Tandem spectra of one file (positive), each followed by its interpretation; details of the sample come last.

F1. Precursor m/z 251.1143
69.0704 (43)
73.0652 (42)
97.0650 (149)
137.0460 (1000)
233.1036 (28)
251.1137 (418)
Ion C11H15N4O3+, likely [M+H]+ of C11H14N4O3; structure open. A better scan would help confirm this. Eluted at 0.6 min.
Annotated peaks: 69.0704: C5H9+; 73.0652: C4H9O+; 97.0650: C6H9O+; 137.0460: C5H5N4O+; 251.1137: C11H15N4O3+ (precursor)
Ranked candidates for C11H14N4O3 [M+H]+: 0.15 O=C(O)CCCCCn1cnc2c(=O)[nH]cnc21 (in silico); 0.05 Aristeromycin M, CC1CC(n2cnc3c(=O)[nH]cnc32)C(O)C1O; 0.80 something else

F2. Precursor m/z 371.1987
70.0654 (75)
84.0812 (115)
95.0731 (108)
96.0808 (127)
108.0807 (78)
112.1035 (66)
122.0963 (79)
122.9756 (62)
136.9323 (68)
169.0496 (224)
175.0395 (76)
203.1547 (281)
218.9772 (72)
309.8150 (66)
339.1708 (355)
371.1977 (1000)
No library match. Formula: undetermined. Small ions: 169.0496 C8H9O4+, 122.0963 C8H12N+, 108.0807 C7H10N+, 96.0808 C6H10N+, 84.0812 C5H10N+, 70.0654 C4H8N+. Often a marker: 84.0812 (lysine or pipecolate immonium), 70.0654 (proline immonium); isomers are possible. Eluted at 0.6 min.

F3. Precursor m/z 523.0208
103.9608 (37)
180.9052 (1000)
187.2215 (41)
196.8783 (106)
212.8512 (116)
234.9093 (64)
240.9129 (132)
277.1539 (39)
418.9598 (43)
Likely inorganic or metal-containing ion. Eluted at 0.3 min.

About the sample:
Sample origin: Homo sapiens
MS platform: Q Exactive
Study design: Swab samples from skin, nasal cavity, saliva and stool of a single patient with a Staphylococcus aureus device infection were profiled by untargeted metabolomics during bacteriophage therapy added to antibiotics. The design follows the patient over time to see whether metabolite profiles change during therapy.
Treatment: bacteriophage therapy with antibiotics
Time: day 5
Extract: methanol-water (4:1)
Material: saliva swab
Method: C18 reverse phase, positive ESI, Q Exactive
Clinical group: Staphylococcus aureus device infection
Dataset: Bacteriophage
Tags: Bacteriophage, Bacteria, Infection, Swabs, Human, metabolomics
